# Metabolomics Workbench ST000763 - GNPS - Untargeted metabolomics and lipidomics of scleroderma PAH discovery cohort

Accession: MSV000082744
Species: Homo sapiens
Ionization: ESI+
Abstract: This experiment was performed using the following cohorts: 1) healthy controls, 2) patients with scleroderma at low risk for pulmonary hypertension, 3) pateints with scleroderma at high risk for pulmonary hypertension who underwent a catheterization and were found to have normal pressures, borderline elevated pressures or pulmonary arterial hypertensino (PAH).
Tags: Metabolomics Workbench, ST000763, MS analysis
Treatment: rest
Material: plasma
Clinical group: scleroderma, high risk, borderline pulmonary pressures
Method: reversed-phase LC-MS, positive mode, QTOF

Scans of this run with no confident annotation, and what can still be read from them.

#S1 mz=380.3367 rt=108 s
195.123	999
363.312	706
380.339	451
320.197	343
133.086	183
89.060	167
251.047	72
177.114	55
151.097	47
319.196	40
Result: Likely 3,6,9,12-Tetraoxatetracosan-1-ol, CCCCCCCCCCCCOCCOCCOCCOCCO or a close isomer (C20H42O5, [M+NH4]+). Class: Organooxygen compounds. Confidence 0.78.
Ranked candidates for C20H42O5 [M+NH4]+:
0.78 3,6,9,12-Tetraoxatetracosan-1-ol, CCCCCCCCCCCCOCCOCCOCCOCCO
0.04 2-[2-[2-[2-(3-methylundecoxy)ethoxy]ethoxy]ethoxy]ethanol, CCCCCCCCC(C)CCOCCOCCOCCOCCO
0.18 none of these
Peak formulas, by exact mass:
151.097 C6H15O4+
195.123 C8H19O5+
363.312 C20H43O5+
380.339 C20H46NO5+ (precursor)

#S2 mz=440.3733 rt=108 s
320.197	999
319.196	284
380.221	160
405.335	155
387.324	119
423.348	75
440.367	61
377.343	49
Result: Best ion formula, uncertain: C26H50NO4+. Much of the strong signal is not assigned to this ion.

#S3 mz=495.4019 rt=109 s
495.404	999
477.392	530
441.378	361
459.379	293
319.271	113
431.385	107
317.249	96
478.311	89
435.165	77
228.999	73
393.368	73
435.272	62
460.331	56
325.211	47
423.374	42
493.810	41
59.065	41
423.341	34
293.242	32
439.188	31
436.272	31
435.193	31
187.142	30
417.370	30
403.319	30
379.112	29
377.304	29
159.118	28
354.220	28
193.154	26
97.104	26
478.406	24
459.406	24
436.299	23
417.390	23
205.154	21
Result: Best ion formula, uncertain: C30H55O5+. This scan alone may not settle the call.

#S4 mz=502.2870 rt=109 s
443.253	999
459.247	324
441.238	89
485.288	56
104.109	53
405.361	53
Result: Likely the lipid LPE 18:1 (C23H46NO7P, [M+Na]+). Confidence 0.77.
Peak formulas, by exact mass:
441.238 C21H39NaO6P+
443.253 C21H41NaO6P+
459.247 C21H41NaO7P+

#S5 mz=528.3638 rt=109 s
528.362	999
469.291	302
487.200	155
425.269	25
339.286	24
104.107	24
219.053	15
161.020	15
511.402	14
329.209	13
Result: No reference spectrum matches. No formula scored well. Precursor loses C3H9N to 469.291. Small ions: 104.107 C5H14NO+.

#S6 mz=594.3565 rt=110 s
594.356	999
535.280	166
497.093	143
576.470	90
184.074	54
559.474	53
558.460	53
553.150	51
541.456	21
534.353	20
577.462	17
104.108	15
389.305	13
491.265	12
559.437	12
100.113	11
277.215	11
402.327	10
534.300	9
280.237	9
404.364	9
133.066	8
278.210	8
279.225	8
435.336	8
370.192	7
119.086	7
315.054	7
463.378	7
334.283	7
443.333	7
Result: Best ion formula, uncertain: C30H54NNaO7P+. Another ion of the same compound would help confirm this.

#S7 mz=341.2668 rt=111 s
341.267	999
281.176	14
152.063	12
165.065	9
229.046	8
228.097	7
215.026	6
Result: Ion formula C18H38NaO4+; adduct and structure open. Another ion of the same compound would help confirm this.

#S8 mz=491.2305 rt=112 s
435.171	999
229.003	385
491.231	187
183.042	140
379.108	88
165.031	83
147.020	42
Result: Best ion formula, uncertain: C23H41O7P2+. Confidence 0.59.
Peak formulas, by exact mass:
147.020 C5H8O3P+
165.031 C5H10O4P+
229.003 C5H11O6P2+
379.108 C15H25O7P2+
435.171 C19H33O7P2+
491.231 C23H41O7P2+ (precursor)

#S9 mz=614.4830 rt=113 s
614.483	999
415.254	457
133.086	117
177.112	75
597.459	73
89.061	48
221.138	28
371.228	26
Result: C31H68NO10+; most likely C31H64O10 as [M+NH4]+. No structure assigned. Confidence 0.85.
Ranked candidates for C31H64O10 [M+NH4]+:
0.05 CCCCCCCCCCCCCOCCOCCOCCOCCOCCOCCOCCOCCOCCO
0.05 CCCCCCCC(CCCCC)OCCOCCOCCOCCOCCOCCOCCOCCOCCO
0.03 CCCCCCCCCCCC(C)OCCOCCOCCOCCOCCOCCOCCOCCOCCO (in silico)
0.87 none of these
Peak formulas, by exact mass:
133.086 C6H13O3+
177.112 C8H17O4+
221.138 C10H21O5+
371.228 C16H35O9+
415.254 C18H39O10+
597.459 C31H65O10+
614.483 C31H68NO10+ (precursor)

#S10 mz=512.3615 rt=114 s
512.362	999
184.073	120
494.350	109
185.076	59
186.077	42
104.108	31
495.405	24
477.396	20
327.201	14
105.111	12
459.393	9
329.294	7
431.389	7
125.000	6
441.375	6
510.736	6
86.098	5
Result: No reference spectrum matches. No formula scored well. Precursor loses H2O to 494.350. Small ions: 104.108 C5H14NO+.

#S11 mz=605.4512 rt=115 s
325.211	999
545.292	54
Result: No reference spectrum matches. Ranked ion formulas (unconfirmed): C35H61N2O6+ 0.16.

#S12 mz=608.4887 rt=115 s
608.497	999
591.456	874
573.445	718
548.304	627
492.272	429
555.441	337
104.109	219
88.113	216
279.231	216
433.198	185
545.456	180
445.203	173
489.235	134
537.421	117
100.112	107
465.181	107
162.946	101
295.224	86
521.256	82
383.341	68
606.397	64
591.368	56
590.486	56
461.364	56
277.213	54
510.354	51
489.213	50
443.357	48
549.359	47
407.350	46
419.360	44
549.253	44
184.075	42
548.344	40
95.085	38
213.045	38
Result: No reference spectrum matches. No formula scored well. Small ions: 100.112 C6H14N+, 88.113 C5H14N+.

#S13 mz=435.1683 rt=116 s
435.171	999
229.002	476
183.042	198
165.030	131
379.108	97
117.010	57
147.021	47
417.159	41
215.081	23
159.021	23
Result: C19H33O7P2+; most likely C19H32O7P2 as [M+H]+. No structure assigned. Confidence 0.81.
Ranked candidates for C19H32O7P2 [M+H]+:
0.18 CC(C)(C)c1ccc(OP2OCC(CO)(COP(O)O)CO2)c(C(C)(C)C)c1 (in silico)
0.82 none of these
Peak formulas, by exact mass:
147.021 C5H8O3P+
159.021 C6H8O3P+
165.030 C5H10O4P+
229.002 C5H11O6P2+
379.108 C15H25O7P2+
417.159 C19H31O6P2+
435.171 C19H33O7P2+ (precursor)

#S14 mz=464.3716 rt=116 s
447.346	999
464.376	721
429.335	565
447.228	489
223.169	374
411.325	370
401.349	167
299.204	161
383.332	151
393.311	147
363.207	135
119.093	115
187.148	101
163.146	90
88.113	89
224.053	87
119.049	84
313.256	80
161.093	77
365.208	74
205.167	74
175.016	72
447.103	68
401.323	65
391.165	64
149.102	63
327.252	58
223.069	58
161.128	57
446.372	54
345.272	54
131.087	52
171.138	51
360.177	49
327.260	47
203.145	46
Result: Best ion formula, uncertain: C28H50NO4+. Confidence 0.80.
Peak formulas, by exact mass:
88.113 C5H14N+
119.049 C8H7O+
171.138 C10H19O2+
187.148 C14H19+
223.169 C14H23O2+
327.252 C19H35O4+
383.332 C27H43O+
411.325 C28H43O2+
429.335 C28H45O3+
447.346 C28H47O4+
464.376 C28H50NO4+ (precursor)

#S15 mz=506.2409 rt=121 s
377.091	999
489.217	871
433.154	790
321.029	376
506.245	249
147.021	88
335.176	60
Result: C23H42NO7P2+; most likely C23H38O7P2 as [M+NH4]+. No structure assigned. Confidence 0.81.
Ranked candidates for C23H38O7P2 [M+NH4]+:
0.18 CC(C)(C)c1cc(C(C)(C)C)c(OP2OCC3(CO2)COP(=O)(O)OC3)c(C(C)(C)C)c1 (in silico)
0.82 none of these
Peak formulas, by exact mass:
147.021 C5H8O3P+
321.029 C11H15O7P2+
377.091 C15H23O7P2+
433.154 C19H31O7P2+
489.217 C23H39O7P2+
506.245 C23H42NO7P2+ (precursor)

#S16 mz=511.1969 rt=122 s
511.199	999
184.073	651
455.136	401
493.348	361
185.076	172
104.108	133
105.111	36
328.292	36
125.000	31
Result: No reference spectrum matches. No formula scored well. Precursor loses C4H8 to 455.136. Small ions: 104.108 C5H14NO+.
